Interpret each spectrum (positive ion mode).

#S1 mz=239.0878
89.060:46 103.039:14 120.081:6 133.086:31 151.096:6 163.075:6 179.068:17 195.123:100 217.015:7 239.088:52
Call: Best ion formula, uncertain: C10H16NaO5+. A better scan would help confirm this. Elutes at 40 s.
Peak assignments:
- 239.088: C10H16NaO5+ precursor
- 179.068: C8H12NaO3+ loss of C2H4O2
- 163.075: C10H11O2+ loss of H5NaO3
- 151.096: C6H15O4+ loss of C4HNaO
- 133.086: C6H13O3+
- 103.039: C4H7O3+
- 89.060: C4H9O2+

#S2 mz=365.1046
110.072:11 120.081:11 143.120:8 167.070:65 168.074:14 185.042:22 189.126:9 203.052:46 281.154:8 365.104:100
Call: Mass differences fit C6H10O5 to 203.052, C6H12O6 to 185.042. Fragments with one fitting formula: 120.081 C8H10N+. Often a marker: 120.081 (phenylalanine immonium); isomers are possible. No formula scored well. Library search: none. Elutes at 40 s.

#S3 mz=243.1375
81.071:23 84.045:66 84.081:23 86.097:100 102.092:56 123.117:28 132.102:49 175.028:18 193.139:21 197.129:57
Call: Fragments with one fitting formula: 123.117 C9H15+, 86.097 C5H12N+, 84.081 C5H10N+, 81.071 C6H9+. Often a marker: 86.097 (leucine or isoleucine immonium), 84.081 (lysine or pipecolate immonium); isomers are possible. No formula scored well. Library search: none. Elutes at 41 s.

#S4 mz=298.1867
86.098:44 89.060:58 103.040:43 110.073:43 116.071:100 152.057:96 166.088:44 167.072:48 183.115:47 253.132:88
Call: Composition C12H28NO7+; not identified further. A better scan would help confirm this. Elutes at 42 s.

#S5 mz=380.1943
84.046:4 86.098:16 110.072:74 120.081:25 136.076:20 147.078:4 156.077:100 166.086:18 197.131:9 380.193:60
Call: Best ion formula, uncertain: C17H26N5O5+. Elutes at 42 s.
Structure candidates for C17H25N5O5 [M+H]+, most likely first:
- 12% CCC(C)C(NC(=O)C1CCC(=O)N1)C(=O)NC(Cc1cnc[nH]1)C(=O)O (in silico)
- 88% not listed
Peak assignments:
- 380.193: C17H26N5O5+ precursor
- 166.086: C9H12NO2+
- 156.077: C6H10N3O2+
- 136.076: C8H10NO+
- 120.081: C8H10N+
- 110.072: C5H8N3+

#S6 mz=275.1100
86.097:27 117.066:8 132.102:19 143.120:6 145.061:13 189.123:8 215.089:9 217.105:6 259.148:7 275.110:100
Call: Mass differences fit C2H4O2 to 215.089. Fragments with one fitting formula: 145.061 C5H9N2O3+, 132.102 C6H14NO2+, 117.066 C4H9N2O2+. Tentative formulas, best first: C8H15N6O5+ (46% of fragment height). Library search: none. Elutes at 43 s.

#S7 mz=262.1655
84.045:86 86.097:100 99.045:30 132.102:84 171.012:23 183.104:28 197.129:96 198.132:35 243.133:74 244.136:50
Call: Best ion formula, uncertain: C12H24NO5+. A better scan would help confirm this. Elutes at 44 s.

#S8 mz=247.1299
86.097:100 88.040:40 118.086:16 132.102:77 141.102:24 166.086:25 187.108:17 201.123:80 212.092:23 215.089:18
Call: Likely formula C10H18N2O5 ([M+H]+, ion C10H19N2O5+). Class: Carboxylic acids and derivatives. Elutes at 44 s.
Structure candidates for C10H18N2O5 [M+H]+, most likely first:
- 30% aspartylleucine, CC(C)CC(NC(=O)C(N)CC(=O)O)C(=O)O
- 23% Asp-Ile, CCC(C)C(NC(=O)C(N)CC(=O)O)C(=O)O
- 47% not listed
Peak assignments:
- 212.092: C10H14NO4+ loss of H2O + NH3
- 201.123: C9H17N2O3+ loss of CH2O2
- 187.108: C8H15N2O3+ loss of C2H4O2
- 166.086: C9H12NO2+ loss of CH7NO3
- 141.102: C7H13N2O+
- 132.102: C6H14NO2+
- 118.086: C5H12NO2+
- 88.040: C3H6NO2+
- 86.097: C5H12N+

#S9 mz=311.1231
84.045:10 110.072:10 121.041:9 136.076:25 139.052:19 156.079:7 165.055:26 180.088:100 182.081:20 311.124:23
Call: Best ion formula, uncertain: C14H19N2O6+. Elutes at 44 s.

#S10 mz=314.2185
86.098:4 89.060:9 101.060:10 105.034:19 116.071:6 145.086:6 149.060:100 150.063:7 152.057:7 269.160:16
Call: Best ion formula, uncertain: C13H32NO7+. Elutes at 45 s.
Peak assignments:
- 269.160: C11H25O7+ loss of C2H7N
- 149.060: C9H9O2+
- 145.086: C7H13O3+
- 105.034: C7H5O+
- 101.060: C5H9O2+
- 89.060: C4H9O2+

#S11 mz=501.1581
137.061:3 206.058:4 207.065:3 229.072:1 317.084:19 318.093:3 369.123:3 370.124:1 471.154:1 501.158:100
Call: Tentatively COc1cc(OC)c(OC2OC(COC3OCC(O)(CO)C3O)C(O)C(O)C2O)c(OC)c1 or a related isomer (C20H30O13, [M+Na]+). Class: Organooxygen compounds. Elutes at 45 s.
Peak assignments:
- 501.158: C20H30NaO13+ precursor
- 317.084: C11H18NaO9+
- 207.065: C11H11O4+
- 206.058: C11H10O4+•

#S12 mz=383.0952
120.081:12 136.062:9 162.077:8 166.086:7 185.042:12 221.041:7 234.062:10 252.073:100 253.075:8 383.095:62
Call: Fragments with one fitting formula: 162.077 C7H8N5+, 136.062 C5H6N5+, 120.081 C8H10N+. Tentative formulas, best first: C14H19N6O3S2+ (79% of fragment height). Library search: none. Elutes at 45 s.

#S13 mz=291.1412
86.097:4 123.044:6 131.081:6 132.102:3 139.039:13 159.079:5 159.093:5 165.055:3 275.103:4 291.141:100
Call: Fragments with one fitting formula: 132.102 C6H14NO2+, 131.081 C5H11N2O2+, 123.044 C7H7O2+, 86.097 C5H12N+. Often a marker: 86.097 (leucine or isoleucine immonium); isomers are possible. No formula scored well. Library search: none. Elutes at 49 s.

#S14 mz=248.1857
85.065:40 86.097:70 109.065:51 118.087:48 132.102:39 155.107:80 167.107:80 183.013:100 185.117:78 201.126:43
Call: Best ion formula, uncertain: C12H26NO4+. A better scan would help confirm this. Elutes at 49 s.

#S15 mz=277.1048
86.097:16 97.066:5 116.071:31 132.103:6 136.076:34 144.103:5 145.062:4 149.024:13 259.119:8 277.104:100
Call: Mass differences fit C5H8O4 to 145.062. Fragments with one fitting formula: 136.076 C8H10NO+, 116.071 C5H10NO2+, 86.097 C5H12N+. Often a marker: 136.076 (tyrosine immonium), 86.097 (leucine or isoleucine immonium); isomers are possible. No formula scored well. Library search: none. Elutes at 50 s.

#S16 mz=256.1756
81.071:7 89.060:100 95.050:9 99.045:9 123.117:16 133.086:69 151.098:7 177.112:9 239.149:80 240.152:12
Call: Likely pentaethylene glycol, OCCOCCOCCOCCOCCO (C10H22O6, [M+NH4]+). Elutes at 50 s.
Structure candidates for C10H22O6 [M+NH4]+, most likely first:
- 78% pentaethylene glycol, OCCOCCOCCOCCOCCO
- 22% not listed
Peak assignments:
- 239.149: C10H23O6+ loss of NH3
- 177.112: C8H17O4+ (*CCOCCOCCOCCO)
- 133.086: C6H13O3+ (*CCOCCOCCO)
- 123.117: C9H15+
- 99.045: C5H7O2+
- 89.060: C4H9O2+ (*CCOCCO)

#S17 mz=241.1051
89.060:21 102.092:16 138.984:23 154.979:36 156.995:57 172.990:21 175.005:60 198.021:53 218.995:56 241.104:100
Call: Fragments with one fitting formula: 102.092 C5H12NO+, 89.060 C4H9O2+. Often a marker: 89.060 (polyethylene glycol unit); isomers are possible. No formula scored well. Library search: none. Elutes at 50 s.

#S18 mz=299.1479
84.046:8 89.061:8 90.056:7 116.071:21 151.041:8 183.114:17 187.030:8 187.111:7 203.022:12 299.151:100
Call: Fragments with one fitting formula: 116.071 C5H10NO2+. No formula scored well. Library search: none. Elutes at 51 s.

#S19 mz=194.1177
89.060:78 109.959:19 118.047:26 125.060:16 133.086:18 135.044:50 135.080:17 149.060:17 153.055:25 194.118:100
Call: Likely formula C11H15NO2 ([M+H]+, ion C11H16NO2+). Elutes at 52 s.
Peak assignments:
- 194.118: C11H16NO2+ precursor
- 149.060: C9H9O2+ loss of C2H7N
- 135.044: C8H7O2+ loss of C3H9N
- 125.060: C7H9O2+ loss of C4H7N

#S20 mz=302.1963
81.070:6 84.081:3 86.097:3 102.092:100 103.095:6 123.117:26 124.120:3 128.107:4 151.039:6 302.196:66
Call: Likely CC1(C)CC(OC(=O)CCC(=O)O)CC(C)(C)N1CCO (C15H27NO5, [M+H]+). Elutes at 53 s.
Structure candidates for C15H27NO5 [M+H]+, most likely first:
- 71% CC1(C)CC(OC(=O)CCC(=O)O)CC(C)(C)N1CCO
- 29% not listed
Peak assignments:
- 302.196: C15H28NO5+ precursor
- 151.039: C8H7O3+
- 123.117: C9H15+
- 102.092: C5H12NO+
- 81.070: C6H9+

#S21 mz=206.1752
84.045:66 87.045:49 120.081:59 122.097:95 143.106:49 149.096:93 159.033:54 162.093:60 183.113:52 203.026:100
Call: Best ion formula, uncertain: C10H24NO3+. Some main peaks are unassigned, so the spectrum may be mixed. Elutes at 53 s.

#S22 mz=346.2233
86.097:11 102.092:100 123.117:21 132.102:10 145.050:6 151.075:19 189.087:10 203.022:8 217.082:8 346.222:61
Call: Likely formula C17H31NO6 ([M+H]+, ion C17H32NO6+). A better scan would help confirm this. Elutes at 55 s.
Structure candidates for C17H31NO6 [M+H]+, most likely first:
- 13% CC1(C)CC(O)CC(C)(C)N1CCOC(=O)CCC(=O)OCCO (in silico)
- 4% COC(=O)CC(OCCN1C(C)(C)CC(O)CC1(C)C)C(=O)OC
- 83% not listed
Peak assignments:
- 346.222: C17H32NO6+ precursor
- 151.075: C9H11O2+
- 145.050: C6H9O4+
- 132.102: C6H14NO2+
- 123.117: C9H15+
- 102.092: C5H12NO+
- 86.097: C5H12N+

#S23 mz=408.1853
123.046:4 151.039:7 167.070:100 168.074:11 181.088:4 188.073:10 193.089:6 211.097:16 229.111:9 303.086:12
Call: Tentatively COc1cc(CC(O)CO)cc(OC)c1OC1OC(CO)C(O)C(O)C1O or a related isomer (C17H26O10, [M+NH4]+). Elutes at 56 s.
Structure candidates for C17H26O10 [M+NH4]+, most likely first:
- 51% COc1cc(CC(O)CO)cc(OC)c1OC1OC(CO)C(O)C(O)C1O
- 10% Todatriol glucoside, COc1cc(CC(O)COC2OC(CO)C(O)C(O)C2O)cc(O)c1OC
- 6% COc1cc(CC(O)COC2OC(CO)C(O)C(O)C2O)cc(OC)c1O
- 33% not listed
Peak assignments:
- 211.097: C11H15O4+
- 167.070: C9H11O3+
- 151.039: C8H7O3+

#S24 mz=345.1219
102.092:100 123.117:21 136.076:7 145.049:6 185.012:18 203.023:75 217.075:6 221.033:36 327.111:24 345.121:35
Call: Mass differences fit H2O to 327.111. Fragments with one fitting formula: 136.076 C8H10NO+, 123.117 C9H15+, 102.092 C5H12NO+. Tentative formulas, best first: C14H22N2O6P+ (78% of fragment height). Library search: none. Elutes at 56 s.

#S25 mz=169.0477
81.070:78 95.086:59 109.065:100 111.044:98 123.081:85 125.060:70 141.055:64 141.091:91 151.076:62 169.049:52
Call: Fragments with one fitting formula: 141.055 C7H9O3+, 125.060 C7H9O2+. No formula scored well. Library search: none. Elutes at 57 s.

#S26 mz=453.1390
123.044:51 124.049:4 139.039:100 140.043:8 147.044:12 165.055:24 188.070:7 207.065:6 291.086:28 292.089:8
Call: Tentatively Catechin 7-O-glucopyranoside, OCC1OC(Oc2cc(O)c3c(c2)OC(c2ccc(O)c(O)c2)C(O)C3)C(O)C(O)C1O or a related isomer (C21H24O11, [M+H]+). Class: Flavonoids. Elutes at 57 s.
Structure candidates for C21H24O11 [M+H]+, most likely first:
- 50% Catechin 7-O-glucopyranoside, OCC1OC(Oc2cc(O)c3c(c2)OC(c2ccc(O)c(O)c2)C(O)C3)C(O)C(O)C1O
- 17% Catechin-5-O-glucoside, OCC1OC(Oc2cc(O)cc3c2CC(O)C(c2ccc(O)c(O)c2)O3)C(O)C(O)C1O
- 7% Catechin 4'-O-glucopyranoside, OCC1OC(Oc2ccc(C3Oc4cc(O)cc(O)c4CC3O)cc2O)C(O)C(O)C1O
- 5% Catechin 3'-glucoside, OCC1OC(Oc2cc(C3Oc4cc(O)cc(O)c4CC3O)ccc2O)C(O)C(O)C1O
- 21% not listed
Peak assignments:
- 291.086: C15H15O6+
- 207.065: C11H11O4+
- 165.055: C9H9O3+
- 147.044: C9H7O2+
- 139.039: C7H7O3+
- 123.044: C7H7O2+

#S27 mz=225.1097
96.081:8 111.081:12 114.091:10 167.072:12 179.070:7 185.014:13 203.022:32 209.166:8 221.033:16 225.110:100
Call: Fragments with one fitting formula: 114.091 C6H12NO+, 111.081 C7H11O+, 96.081 C6H10N+. No formula scored well. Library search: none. Elutes at 58 s.

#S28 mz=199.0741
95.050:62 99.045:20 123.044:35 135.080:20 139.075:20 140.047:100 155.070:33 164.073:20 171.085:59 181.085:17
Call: Fragments with one fitting formula: 123.044 C7H7O2+, 99.045 C5H7O2+, 95.050 C6H7O+. No formula scored well. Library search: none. Elutes at 58 s.

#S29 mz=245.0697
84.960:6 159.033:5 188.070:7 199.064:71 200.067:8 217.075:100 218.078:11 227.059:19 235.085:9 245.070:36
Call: Reads as metal adduct ion. Elutes at 59 s.

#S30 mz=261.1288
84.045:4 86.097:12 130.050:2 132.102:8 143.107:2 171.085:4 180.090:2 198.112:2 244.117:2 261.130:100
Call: Fragments with one fitting formula: 86.097 C5H12N+, 84.045 C4H6NO+. Often a marker: 86.097 (leucine or isoleucine immonium), 84.045 (glutamate or glutamine fragment); isomers are possible. No formula scored well. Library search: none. Elutes at 60 s.

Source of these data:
Listed for the study as a whole: Homo sapiens, environmental samples
MS platform: Orbitrap (Q-Exactive)
Preparation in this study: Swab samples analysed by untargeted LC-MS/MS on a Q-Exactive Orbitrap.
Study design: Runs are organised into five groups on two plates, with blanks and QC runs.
Sample metadata: material: swab
